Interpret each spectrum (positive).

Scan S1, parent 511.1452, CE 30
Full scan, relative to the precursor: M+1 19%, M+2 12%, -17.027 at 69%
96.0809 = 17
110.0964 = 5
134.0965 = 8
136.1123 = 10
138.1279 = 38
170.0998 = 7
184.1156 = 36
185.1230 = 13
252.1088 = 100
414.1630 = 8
Tentatively (Methylsulfinyl)octyl glucosinolate, C[S+]([O-])CCCCCCCCC(=NOS(=O)(=O)O)SC1OC(CO)C(O)C(O)C1O (C16H31NO10S3, [M+NH4]+). Likely class: Organooxygen compounds. Estimated probability 0.66. RT 393 s.
Assigned peaks: 184.1156 C10H18NS+ | 170.0998 C9H16NS+ | 138.1279 C9H16N+ | 136.1123 C9H14N+ | 134.0965 C9H12N+ | 110.0964 C7H12N+ | 96.0809 C6H10N+
Possible structures for C16H31NO10S3 [M+NH4]+ (probability): (Methylsulfinyl)octyl glucosinolate, C[S+]([O-])CCCCCCCCC(=NOS(=O)(=O)O)SC1OC(CO)C(O)C(O)C1O (0.66) | something else (0.34)

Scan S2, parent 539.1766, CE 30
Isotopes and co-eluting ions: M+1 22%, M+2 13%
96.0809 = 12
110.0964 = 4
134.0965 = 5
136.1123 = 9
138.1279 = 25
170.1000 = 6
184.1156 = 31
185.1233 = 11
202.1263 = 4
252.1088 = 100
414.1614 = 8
Tentative composition C18H39N2O10S3+. Estimated probability 0.58. RT 394 s.
Assigned peaks: 414.1614 C16H32NO7S2+ | 202.1263 C10H20NOS+ | 184.1156 C10H18NS+ | 170.1000 C9H16NS+ | 138.1279 C9H16N+ | 136.1123 C9H14N+ | 134.0965 C9H12N+ | 110.0964 C7H12N+ | 96.0809 C6H10N+
Possible structures for C18H35NO10S3 [M+NH4]+ (probability): Glucocamelinin, C[S+]([O-])CCCCCCCCCCC(=NOS(=O)(=O)O)SC1OC(CO)C(O)C(O)C1O (0.43) | something else (0.57)

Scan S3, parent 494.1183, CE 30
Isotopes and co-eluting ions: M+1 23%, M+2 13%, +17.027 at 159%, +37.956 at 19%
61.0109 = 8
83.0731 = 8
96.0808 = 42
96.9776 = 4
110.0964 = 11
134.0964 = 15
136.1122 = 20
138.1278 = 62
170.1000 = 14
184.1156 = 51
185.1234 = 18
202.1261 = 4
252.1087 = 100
[M+H]+ of C16H31NO10S3, probably (Methylsulfinyl)octyl glucosinolate, C[S+]([O-])CCCCCCCCC(=NOS(=O)(=O)O)SC1OC(CO)C(O)C(O)C1O. Estimated probability 0.81. RT 394 s.
Assigned peaks: 202.1261 C10H20NOS+ | 184.1156 C10H18NS+ | 170.1000 C9H16NS+ | 138.1278 C9H16N+ | 136.1122 C9H14N+ | 134.0964 C9H12N+ | 110.0964 C7H12N+ | 96.9776 CH5OS2+ | 96.0808 C6H10N+ | 61.0109 C2H5S+
Possible structures for C16H31NO10S3 [M+H]+ (probability): (Methylsulfinyl)octyl glucosinolate, C[S+]([O-])CCCCCCCCC(=NOS(=O)(=O)O)SC1OC(CO)C(O)C(O)C1O (0.81) | something else (0.19)

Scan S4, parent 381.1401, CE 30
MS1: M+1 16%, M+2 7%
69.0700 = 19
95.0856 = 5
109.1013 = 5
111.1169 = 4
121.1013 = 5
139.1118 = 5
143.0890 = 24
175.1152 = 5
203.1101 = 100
Small ions: 139.1118 C9H15O+, 95.0856 C7H11+, 69.0700 C5H9+. Formula: undetermined. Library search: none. RT 394 s.

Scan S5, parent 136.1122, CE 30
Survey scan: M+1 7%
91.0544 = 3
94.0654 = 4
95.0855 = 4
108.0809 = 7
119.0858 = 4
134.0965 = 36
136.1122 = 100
Ion formula C9H14N+; adduct and structure open. RT 395 s.

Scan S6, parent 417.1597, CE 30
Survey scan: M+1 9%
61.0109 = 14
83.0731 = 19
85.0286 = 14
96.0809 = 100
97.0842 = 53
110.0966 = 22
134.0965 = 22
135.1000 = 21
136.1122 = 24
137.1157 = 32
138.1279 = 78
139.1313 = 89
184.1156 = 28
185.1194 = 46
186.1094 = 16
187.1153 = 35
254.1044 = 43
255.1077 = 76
Mass differences fit C6H10O5 to 255.1077. Small ions: 138.1279 C9H16N+, 136.1122 C9H14N+, 134.0965 C9H12N+, 110.0966 C7H12N+, 96.0809 C6H10N+, 85.0286 C4H5O2+. Formula: undetermined. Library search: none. RT 395 s.

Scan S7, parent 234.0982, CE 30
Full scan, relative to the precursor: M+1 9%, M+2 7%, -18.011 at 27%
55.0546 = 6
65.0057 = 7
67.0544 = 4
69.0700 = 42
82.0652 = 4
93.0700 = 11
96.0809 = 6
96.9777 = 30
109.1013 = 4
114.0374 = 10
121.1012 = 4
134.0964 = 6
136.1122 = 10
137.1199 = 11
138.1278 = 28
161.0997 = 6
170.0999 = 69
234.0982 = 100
Tentatively 1-isothiocyanato-8-methanesulfinyloctane, C[S+]([O-])CCCCCCCCN=C=S (C10H19NOS2, [M+H]+). Estimated probability 0.64. RT 395 s.
Assigned peaks: 234.0982 C10H20NOS2+ precursor | 170.0999 C9H16NS+ (CH4OS lost) | 161.0997 C8H17OS+ (C2H3NS lost) | 138.1278 C9H16N+ (CH4OS2 lost) | 136.1122 C9H14N+ (CH6OS2 lost) | 134.0964 C9H12N+ | 121.1012 C9H13+ | 114.0374 C5H8NS+ | 109.1013 C8H13+ | 96.9777 CH5OS2+ | 96.0809 C6H10N+ | 93.0700 C7H9+ | 82.0652 C5H8N+ | 69.0700 C5H9+ | 67.0544 C5H7+ | 65.0057 CH5OS+ | 55.0546 C4H7+
Possible structures for C10H19NOS2 [M+H]+ (probability): 1-isothiocyanato-8-methanesulfinyloctane, C[S+]([O-])CCCCCCCCN=C=S (0.64) | something else (0.36)

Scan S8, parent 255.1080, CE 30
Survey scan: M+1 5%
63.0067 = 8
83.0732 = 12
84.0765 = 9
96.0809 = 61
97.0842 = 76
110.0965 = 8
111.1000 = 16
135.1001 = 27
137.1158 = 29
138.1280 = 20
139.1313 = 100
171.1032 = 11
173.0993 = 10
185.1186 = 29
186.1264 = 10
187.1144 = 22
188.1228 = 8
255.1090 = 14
Small ions: 96.0809 C6H10N+. Formula: undetermined. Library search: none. RT 395 s.

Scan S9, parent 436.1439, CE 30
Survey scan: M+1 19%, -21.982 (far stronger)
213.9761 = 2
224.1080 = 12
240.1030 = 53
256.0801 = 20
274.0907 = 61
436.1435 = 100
C16H31NNaO7S2+; most likely C16H31NO7S2 as [M+Na]+. No structure assigned. Another ion of the same compound would help confirm this. Estimated probability 0.71. RT 396 s.
Assigned peaks: 436.1435 C16H31NNaO7S2+ precursor | 274.0907 C10H21NNaO2S2+ | 256.0801 C10H19NNaOS2+ | 240.1030 C10H19NNaO2S+

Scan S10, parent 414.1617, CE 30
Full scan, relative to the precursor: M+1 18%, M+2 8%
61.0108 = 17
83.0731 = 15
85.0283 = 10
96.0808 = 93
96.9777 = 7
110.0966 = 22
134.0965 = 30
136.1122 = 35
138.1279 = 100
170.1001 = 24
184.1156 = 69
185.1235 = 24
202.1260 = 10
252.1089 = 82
C16H32NO7S2+; most likely C16H31NO7S2 as [M+H]+. No structure assigned. Estimated probability 0.76. RT 396 s.
Assigned peaks: 252.1089 C10H22NO2S2+ | 202.1260 C10H20NOS+ | 184.1156 C10H18NS+ | 170.1001 C9H16NS+ | 138.1279 C9H16N+ | 136.1122 C9H14N+ | 134.0965 C9H12N+ | 110.0966 C7H12N+ | 96.9777 CH5OS2+ | 96.0808 C6H10N+ | 85.0283 C4H5O2+ | 61.0108 C2H5S+
Possible structures for C16H31NO7S2 [M+H]+ (probability): CS(=O)CCCCCCCCC(=NO)SC1OC(CO)C(O)C(O)C1O (0.15) | something else (0.85)

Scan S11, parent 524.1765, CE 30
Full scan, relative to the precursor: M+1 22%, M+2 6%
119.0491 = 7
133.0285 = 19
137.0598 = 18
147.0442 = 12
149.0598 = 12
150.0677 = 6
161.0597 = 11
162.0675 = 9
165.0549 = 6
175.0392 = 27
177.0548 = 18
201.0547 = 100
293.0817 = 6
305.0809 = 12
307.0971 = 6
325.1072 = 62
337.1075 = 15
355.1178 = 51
Tentatively Feruloylmalate(4-O-8)Coniferyl alcohol-2, COc1cc(C(O)C(CO)Oc2ccc(C=CC(=O)OC(CC(=O)O)C(=O)O)cc2OC)ccc1O (C24H26O12, [M+NH4]+). Estimated probability 0.61. RT 396 s.
Assigned peaks: 355.1178 C20H19O6+ | 325.1072 C19H17O5+ | 201.0547 C12H9O3+ | 177.0548 C10H9O3+ | 175.0392 C10H7O3+ | 165.0549 C9H9O3+ | 161.0597 C10H9O2+ | 149.0598 C9H9O2+ | 147.0442 C9H7O2+ | 137.0598 C8H9O2+ | 133.0285 C8H5O2+ | 119.0491 C8H7O+
Possible structures for C24H26O12 [M+NH4]+ (probability): Feruloylmalate(4-O-8)Coniferyl alcohol-2, COc1cc(C(O)C(CO)Oc2ccc(C=CC(=O)OC(CC(=O)O)C(=O)O)cc2OC)ccc1O (0.61) | something else (0.39)

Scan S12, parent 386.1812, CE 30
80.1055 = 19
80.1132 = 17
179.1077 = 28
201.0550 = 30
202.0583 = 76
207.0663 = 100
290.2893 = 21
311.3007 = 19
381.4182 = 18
Tentative composition C18H28NO8+. Some main peaks are unassigned, so the spectrum may be mixed. The spectrum may be mixed. RT 397 s.

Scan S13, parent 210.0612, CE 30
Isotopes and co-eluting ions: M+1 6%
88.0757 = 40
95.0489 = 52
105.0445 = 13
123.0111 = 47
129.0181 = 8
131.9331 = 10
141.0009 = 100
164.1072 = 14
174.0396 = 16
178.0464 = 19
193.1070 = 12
Mass differences fit 2 H2O to 174.0396. Formula: undetermined. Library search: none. RT 398 s.

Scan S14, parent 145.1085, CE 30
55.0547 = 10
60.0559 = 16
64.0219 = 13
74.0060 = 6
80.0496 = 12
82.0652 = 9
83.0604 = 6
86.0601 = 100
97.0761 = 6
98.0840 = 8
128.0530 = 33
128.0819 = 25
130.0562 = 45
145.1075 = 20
[M+H]+ of C5H12N4O, probably 4-guanidinobutanamide, NC(=O)CCCN=C(N)N. Estimated probability 0.72. The spectrum may be mixed. RT 399 s.
Assigned peaks: 145.1075 C5H13N4O+ precursor | 128.0819 C5H10N3O+ (NH3 lost) | 86.0601 C4H8NO+ from *CCCC(N)=O | 83.0604 C4H7N2+ (CH6N2O lost)
Possible structures for C5H12N4O [M+H]+ (probability): 4-guanidinobutanamide, NC(=O)CCCN=C(N)N (0.72) | 4-(hydrazinylmethylideneamino)butanamide, NN=CNCCCC(N)=O (0.06) | N-[3-(diaminomethylideneamino)propyl]formamide, NC(N)=NCCCNC=O (0.04) | something else (0.18)

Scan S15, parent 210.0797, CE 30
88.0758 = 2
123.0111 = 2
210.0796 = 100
[M+H]+ of C7H15NO4S, probably 3[N-Morpholino]propane sulfonic acid, O=S(=O)(O)CCCN1CCOCC1. Estimated probability 0.71. The spectrum may be mixed. RT 399 s.
Assigned peaks: 210.0796 C7H16NO4S+ precursor | 123.0111 C3H7O3S+ (C4H9NO lost) | 88.0758 C4H10NO+ from *N1CCOCC1
Possible structures for C7H15NO4S [M+H]+ (probability): 3[N-Morpholino]propane sulfonic acid, O=S(=O)(O)CCCN1CCOCC1 (0.71) | 3-(butan-2-ylideneamino)oxypropane-1-sulfonic acid, CCC(C)=NOCCCS(=O)(=O)O (0.03) | something else (0.26)

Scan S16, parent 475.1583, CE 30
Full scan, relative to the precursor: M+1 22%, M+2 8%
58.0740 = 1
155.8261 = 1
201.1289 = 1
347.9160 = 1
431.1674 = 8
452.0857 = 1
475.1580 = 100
Ion formula C22H28NaO10+; adduct and structure open. This scan alone may not settle the call. Estimated probability 0.90. RT 401 s.
Assigned peaks: 475.1580 C22H28NaO10+ precursor | 431.1674 C21H28NaO8+ (CO2 lost)

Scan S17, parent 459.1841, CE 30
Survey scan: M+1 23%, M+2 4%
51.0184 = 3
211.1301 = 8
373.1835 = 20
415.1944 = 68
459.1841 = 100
C19H32NaO11+; most likely C19H32O11 as [M+Na]+. No structure assigned. Estimated probability 0.87. RT 401 s.
Assigned peaks: 459.1841 C19H32NaO11+ precursor | 415.1944 C18H32NaO9+ (CO2 lost) | 373.1835 C16H30NaO8+ (C3H2O3 lost) | 211.1301 C10H20NaO3+

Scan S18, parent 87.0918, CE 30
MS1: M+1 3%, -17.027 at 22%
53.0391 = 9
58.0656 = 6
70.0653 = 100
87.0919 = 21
Tentative composition C4H11N2+. This spectrum alone may not be enough to confirm it. Estimated probability 0.76. RT 401 s.
Assigned peaks: 87.0919 C4H11N2+ precursor | 70.0653 C4H8N+ (NH3 lost) | 58.0656 C3H8N+ (CH3N lost)
Possible structures for C4H10N2 [M+H]+ (probability): 2-methylprop-1-ene-1,1-diamine, CC(C)=C(N)N (0.08) | 1-imino-2-methylpropan-2-amine, CC(C)(N)C=N (0.03) | but-3-ene-1,1-diamine, C=CCC(N)N (0.03) | 2-(methylideneamino)propan-2-amine, C=NC(C)(C)N (0.03) | something else (0.83)

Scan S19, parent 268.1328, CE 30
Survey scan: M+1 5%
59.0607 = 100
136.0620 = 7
Tentative composition C9H22N3O4S+. Another ion of the same compound would help confirm this. Estimated probability 0.86. RT 402 s.
Assigned peaks: 59.0607 C2H7N2+

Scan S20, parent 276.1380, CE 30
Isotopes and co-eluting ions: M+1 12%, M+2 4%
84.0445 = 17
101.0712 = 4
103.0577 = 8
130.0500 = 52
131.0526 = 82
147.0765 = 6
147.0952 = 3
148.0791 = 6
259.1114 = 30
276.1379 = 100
Tentative composition C11H22N3O3S+. Estimated probability 0.68. RT 402 s.
Assigned peaks: 276.1379 C11H22N3O3S+ precursor | 259.1114 C11H19N2O3S+ (NH3 lost) | 148.0791 C6H14NOS+ | 147.0952 C6H15N2S+ | 147.0765 C5H11N2O3+ | 131.0526 C6H11OS+ | 130.0500 C5H8NO3+ | 103.0577 C5H11S+ | 101.0712 C4H9N2O+ | 84.0445 C4H6NO+

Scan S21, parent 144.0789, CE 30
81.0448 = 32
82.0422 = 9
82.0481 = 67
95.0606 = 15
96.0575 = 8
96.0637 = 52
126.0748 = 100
Small ions: 95.0606 C5H7N2+. Formula: undetermined. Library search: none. The spectrum may be mixed. RT 403 s.

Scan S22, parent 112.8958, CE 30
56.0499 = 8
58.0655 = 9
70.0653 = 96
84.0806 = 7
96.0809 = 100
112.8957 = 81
Formula: undetermined. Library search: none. RT 403 s.

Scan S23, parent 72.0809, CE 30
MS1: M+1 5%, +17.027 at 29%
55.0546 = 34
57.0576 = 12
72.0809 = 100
Ion formula C4H10N+; adduct and structure open. Possibly formed in the source. Estimated probability 1.00. RT 404 s.
Assigned peaks: 72.0809 C4H10N+ precursor | 55.0546 C4H7+ (NH3 lost)

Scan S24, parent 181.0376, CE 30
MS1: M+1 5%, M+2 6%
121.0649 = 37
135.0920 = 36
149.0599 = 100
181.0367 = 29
Ion formula C6H10KN2O2+; adduct and structure open. Another ion of the same compound would help confirm this. Some main peaks are unassigned, so the spectrum may be mixed. RT 404 s.

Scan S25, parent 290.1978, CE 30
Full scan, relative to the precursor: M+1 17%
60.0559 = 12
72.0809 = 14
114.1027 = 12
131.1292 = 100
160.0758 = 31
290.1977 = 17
Ranked ion formulas (unconfirmed): C15H24N5O+, score 0.88. The first would be C15H23N5O as [M+H]+. If C15H24N5O+: fragment formulas: 160.0758 C10H10NO+, 131.1292 C5H15N4+, 114.1027 C5H12N3+, 72.0809 C4H10N+. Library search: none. RT 404 s.

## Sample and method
Source: Arabidopsis thaliana
Mass spectrometer: Thermo Q Exactive HF hybrid Orbitrap
Material: plant tissue
Method: HILIC amide, positive mode
Data set: Arabidopsis Nit1 knockout metabolomics
